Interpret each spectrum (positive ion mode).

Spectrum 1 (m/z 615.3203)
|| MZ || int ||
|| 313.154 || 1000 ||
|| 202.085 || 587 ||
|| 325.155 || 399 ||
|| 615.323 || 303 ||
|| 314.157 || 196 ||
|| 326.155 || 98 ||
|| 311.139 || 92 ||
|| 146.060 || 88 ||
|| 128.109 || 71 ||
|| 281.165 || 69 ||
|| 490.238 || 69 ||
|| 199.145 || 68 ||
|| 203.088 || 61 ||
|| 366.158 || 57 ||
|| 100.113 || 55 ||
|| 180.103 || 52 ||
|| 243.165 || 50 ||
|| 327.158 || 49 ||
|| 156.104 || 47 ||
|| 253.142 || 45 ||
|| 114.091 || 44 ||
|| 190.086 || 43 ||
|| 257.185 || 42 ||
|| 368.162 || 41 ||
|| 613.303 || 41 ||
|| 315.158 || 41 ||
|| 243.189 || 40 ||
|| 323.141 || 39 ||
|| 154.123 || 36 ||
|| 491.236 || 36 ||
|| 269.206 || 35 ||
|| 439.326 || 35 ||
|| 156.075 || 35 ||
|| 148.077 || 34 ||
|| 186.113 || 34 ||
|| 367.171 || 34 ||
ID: C33H44N4NaO6+; most likely C33H44N4O6 as [M+Na]+. No structure assigned. Retention time: 445 s.
Ranked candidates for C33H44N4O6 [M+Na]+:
  CCC1=C(C)C(Cc2[nH]c(Cc3[nH]c(CC4NC(=O)C(CC)=C4C)c(C)c3CCC(=O)O)c(CCC(=O)O)c2C)NC1=O (0.27)
  Urobilinogen, CCC1=C(C)C(Cc2[nH]c(Cc3[nH]c(CC4NC(=O)C(C)=C4CC)c(C)c3CCC(=O)O)c(CCC(=O)O)c2C)NC1=O (0.26)
  none of these (0.47)

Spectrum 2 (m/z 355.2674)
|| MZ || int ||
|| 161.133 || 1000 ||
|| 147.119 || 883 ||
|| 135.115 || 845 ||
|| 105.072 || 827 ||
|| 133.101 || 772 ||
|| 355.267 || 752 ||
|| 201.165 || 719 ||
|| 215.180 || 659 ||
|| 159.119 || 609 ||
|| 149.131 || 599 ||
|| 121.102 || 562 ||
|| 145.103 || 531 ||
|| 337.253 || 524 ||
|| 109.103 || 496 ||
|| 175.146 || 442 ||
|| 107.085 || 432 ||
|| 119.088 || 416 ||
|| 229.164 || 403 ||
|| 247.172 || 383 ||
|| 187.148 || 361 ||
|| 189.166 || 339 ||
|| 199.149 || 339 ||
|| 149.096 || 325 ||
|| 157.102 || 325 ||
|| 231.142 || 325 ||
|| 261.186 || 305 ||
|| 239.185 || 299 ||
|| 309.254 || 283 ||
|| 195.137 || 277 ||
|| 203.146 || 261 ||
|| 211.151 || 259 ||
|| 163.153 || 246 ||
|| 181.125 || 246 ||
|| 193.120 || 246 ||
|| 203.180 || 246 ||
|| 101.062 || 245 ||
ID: Neutral losses: H2O to 337.253. Tentative composition C24H35O2+. May be an in-source fragment. Retention time: 462 s.

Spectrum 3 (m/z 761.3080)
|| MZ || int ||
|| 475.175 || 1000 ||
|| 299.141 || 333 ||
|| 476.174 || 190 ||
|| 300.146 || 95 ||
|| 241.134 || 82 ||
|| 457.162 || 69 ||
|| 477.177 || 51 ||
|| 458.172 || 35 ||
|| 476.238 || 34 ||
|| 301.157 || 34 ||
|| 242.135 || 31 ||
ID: [M+H]+ of C39H44N4O12; a weak lead is C=CC1=C(C)C(=Cc2[nH]c(Cc3[nH]c(C=C4NC(=O)C(C)=C4C=C)c(C)c3CCC(=O)O)c(CCC(=O)OC3C(O)OC(C(=O)O)C(O)C3O)c2C)NC1=O or something close to it. Class: Tetrapyrroles and derivatives. Retention time: 466 s.
Ranked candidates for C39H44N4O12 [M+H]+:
  Bilirubin glucuronide, C=CC1=C(C)C(=Cc2[nH]c(Cc3[nH]c(C=C4NC(=O)C(C)=C4C=C)c(C)c3CCC(=O)O)c(CCC(=O)OC3OC(C(=O)O)C(O)C(O)C3O)c2C)NC1=O (0.22)
  mono(glucosyluronic acid)bilirubin, C=CC1=C(C)C(=Cc2[nH]c(Cc3[nH]c(C=C4NC(=O)C(C)=C4C=C)c(C)c3CCC(=O)OC3OC(C(=O)O)C(O)C(O)C3O)c(CCC(=O)O)c2C)NC1=O (0.13)
  C=CC1=C(C)C(=Cc2[nH]c(Cc3[nH]c(C=C4NC(=O)C(C)=C4C=C)c(C)c3CCC(=O)O)c(CCC(=O)OC3C(O)OC(C(=O)O)C(O)C3O)c2C)NC1=O (0.12)
  C=CC1=C(C)C(=Cc2[nH]c(Cc3[nH]c(C=C4NC(=O)C(C)=C4C=C)c(C)c3CCC(=O)OC3C(O)C(O)OC(C(=O)O)C3O)c(CCC(=O)O)c2C)NC1=O (0.04)
  C=CC1=C(C)C(=Cc2[nH]c(Cc3[nH]c(C=C4NC(=O)C(C)=C4C=C)c(C)c3CCC(=O)O)c(CCC(=O)OC3C(O)C(O)OC(C(=O)O)C3O)c2C)NC1=O (0.03)
  none of these (0.46)

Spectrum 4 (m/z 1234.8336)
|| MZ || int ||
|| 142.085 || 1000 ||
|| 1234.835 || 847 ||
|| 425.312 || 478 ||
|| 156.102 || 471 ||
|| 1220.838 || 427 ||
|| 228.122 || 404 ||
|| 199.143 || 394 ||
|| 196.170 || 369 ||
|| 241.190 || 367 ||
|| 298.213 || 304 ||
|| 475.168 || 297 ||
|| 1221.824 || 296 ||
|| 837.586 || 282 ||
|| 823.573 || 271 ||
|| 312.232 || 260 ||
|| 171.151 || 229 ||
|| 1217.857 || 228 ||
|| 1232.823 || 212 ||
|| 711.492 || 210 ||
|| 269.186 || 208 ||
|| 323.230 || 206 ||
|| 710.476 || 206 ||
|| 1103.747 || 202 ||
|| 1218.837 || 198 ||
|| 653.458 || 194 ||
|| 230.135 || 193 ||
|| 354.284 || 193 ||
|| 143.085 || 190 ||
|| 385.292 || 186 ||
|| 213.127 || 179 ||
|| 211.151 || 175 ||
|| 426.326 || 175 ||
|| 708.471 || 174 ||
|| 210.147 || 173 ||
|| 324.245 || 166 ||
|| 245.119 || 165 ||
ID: Tentative composition C62H112N11O14+. Retention time: 478 s.
Ranked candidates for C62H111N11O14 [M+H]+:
  CC=CCC(C)C(O)C1C(=O)NC(C(C)O)C(=O)N(C)CC(=O)N(C)C(CC(C)C)C(=O)NC(C(C)C)C(=O)N(C)C(CC(C)C)C(=O)NC(C)C(=O)NC(C)C(=O)N(C)C(CC(C)CO)C(=O)N(C)C(CC(C)C)C(=O)N(C)C(C(C)C)C(=O)N1C (0.16)
  cyclosporin A metabolite M10, CC=CCC(C)C(O)C1C(=O)NC(CC)C(=O)N(C)CC(=O)N(C)C(CC(C)(C)O)C(=O)NC(C(C)C)C(=O)N(C)C(CC(C)C)C(=O)NC(C)C(=O)NC(C)C(=O)N(C)C(CC(C)(C)O)C(=O)N(C)C(CC(C)C)C(=O)N(C)C(C(C)C)C(=O)N1C (0.10)
  cyclosporin A metabolite M8, CCC1NC(=O)C(C(O)C(C)CC=CCO)N(C)C(=O)C(C(C)C)N(C)C(=O)C(CC(C)C)N(C)C(=O)C(CC(C)(C)O)N(C)C(=O)C(C)NC(=O)C(C)NC(=O)C(CC(C)C)N(C)C(=O)C(C(C)C)NC(=O)C(CC(C)C)N(C)C(=O)CN(C)C1=O (0.05)
  none of these (0.69)

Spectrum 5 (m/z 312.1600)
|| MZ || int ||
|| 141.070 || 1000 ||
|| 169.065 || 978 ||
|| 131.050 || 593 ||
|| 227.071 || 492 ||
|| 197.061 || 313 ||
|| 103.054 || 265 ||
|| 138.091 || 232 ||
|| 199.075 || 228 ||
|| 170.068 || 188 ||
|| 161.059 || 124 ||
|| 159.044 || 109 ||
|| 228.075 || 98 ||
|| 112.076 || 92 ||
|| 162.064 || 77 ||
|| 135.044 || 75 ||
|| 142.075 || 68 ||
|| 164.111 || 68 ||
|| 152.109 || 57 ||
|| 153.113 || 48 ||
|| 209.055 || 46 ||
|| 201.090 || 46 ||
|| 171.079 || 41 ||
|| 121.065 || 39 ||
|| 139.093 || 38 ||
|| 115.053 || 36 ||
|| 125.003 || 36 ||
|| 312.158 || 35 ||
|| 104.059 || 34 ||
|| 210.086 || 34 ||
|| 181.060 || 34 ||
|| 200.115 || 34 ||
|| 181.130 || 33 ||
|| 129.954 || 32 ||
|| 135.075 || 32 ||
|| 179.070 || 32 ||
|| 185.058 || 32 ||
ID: Peaks explained: 197.061 C10H13O2S+, 169.065 C12H9O+, 141.070 C11H9+, 138.091 C8H12NO+, 131.050 C9H7O+, 103.054 C8H7+. Tentative composition C16H26NO3S+. Retention time: 502 s.

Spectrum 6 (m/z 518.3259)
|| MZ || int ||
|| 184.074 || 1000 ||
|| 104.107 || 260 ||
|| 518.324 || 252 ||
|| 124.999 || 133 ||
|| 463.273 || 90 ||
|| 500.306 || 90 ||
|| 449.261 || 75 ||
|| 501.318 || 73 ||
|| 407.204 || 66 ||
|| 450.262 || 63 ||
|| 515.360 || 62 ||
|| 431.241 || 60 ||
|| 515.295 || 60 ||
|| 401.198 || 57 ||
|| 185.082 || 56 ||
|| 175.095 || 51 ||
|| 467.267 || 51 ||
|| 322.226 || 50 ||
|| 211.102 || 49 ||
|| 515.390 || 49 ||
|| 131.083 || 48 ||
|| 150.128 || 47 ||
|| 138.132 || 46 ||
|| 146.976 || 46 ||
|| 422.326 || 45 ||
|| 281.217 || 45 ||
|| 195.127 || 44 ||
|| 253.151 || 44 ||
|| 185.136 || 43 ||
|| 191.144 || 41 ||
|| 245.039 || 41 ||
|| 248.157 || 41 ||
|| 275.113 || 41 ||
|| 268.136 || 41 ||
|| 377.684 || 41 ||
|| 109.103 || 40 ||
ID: A weak lead: LPC 18:3, C26H48NO7P, [M+H]+. Retention time: 502 s.

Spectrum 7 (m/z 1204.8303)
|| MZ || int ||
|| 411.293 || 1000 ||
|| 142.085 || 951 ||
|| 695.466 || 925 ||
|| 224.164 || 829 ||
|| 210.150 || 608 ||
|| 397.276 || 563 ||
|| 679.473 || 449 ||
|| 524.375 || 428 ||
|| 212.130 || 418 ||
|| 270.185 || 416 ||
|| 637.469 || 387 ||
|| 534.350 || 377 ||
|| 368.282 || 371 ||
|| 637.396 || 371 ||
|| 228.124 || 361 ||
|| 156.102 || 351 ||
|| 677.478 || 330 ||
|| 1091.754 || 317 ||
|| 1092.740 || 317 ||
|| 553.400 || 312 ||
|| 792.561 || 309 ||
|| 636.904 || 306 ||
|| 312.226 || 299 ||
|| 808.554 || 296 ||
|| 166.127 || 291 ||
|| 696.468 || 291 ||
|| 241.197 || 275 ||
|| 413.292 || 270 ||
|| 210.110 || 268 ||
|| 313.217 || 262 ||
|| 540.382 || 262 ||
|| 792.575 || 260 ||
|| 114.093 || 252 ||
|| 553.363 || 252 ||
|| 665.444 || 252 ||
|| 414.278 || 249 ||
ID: Tentative composition C61H110N11O13+. Retention time: 504 s.
Ranked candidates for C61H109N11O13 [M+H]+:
  CC=CCC(C)C(O)C1C(=O)NC(CC)C(=O)N(C)CC(=O)N(C)C(C(C)CC)C(=O)NC(C(C)C)C(=O)N(C)C(CC(C)C)C(=O)NC(C)C(=O)NC(C)C(=O)NC(CC(C)(C)O)C(=O)N(C)C(CC(C)C)C(=O)N(C)C(C(C)C)C(=O)N1C (0.05)
  CC=CCC(C)C(O)C1C(=O)NC(CC)C(=O)N(C)CC(=O)N(C)C(CC(C)C)C(=O)NC(C(C)O)C(=O)N(C)C(CC(C)C)C(=O)NC(C)C(=O)NC(C)C(=O)N(C)C(CC(C)C)C(=O)N(C)C(CC(C)C)C(=O)N(C)C(C(C)C)C(=O)N1C (0.04)
  CC=CCC(C)C(O)C1C(=O)NC(CC)C(=O)N(C)C(OC)C(=O)N(C)C(CC(C)C)C(=O)NC(C(C)C)C(=O)N(C)C(CC(C)C)C(=O)NC(C)C(=O)NC(=O)N(C)C(CC(C)C)C(=O)N(C)C(CC(C)C)C(=O)N(C)C(C(C)C)C(=O)N1C (0.03)
  none of these (0.88)

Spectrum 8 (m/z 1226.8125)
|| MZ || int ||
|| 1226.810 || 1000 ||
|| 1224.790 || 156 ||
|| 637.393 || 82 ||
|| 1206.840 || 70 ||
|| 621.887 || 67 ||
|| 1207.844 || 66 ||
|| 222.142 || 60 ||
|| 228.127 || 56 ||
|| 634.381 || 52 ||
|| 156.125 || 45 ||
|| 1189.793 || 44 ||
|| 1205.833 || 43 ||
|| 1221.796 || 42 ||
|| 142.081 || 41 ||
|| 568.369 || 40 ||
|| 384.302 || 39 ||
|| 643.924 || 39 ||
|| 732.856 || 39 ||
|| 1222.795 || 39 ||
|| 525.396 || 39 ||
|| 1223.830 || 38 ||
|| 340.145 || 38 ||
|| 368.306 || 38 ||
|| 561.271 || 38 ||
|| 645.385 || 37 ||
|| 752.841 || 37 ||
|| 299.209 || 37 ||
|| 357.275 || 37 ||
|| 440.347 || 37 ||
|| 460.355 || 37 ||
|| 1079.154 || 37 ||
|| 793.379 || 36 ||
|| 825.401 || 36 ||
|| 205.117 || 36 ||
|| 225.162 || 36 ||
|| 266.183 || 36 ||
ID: Tentative composition C61H109N11NaO13+. This ion alone may not settle the call. Retention time: 506 s.

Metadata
Listed for the study as a whole: Homo sapiens, Rattus norvegicus
Acquired on: maXis
Preparation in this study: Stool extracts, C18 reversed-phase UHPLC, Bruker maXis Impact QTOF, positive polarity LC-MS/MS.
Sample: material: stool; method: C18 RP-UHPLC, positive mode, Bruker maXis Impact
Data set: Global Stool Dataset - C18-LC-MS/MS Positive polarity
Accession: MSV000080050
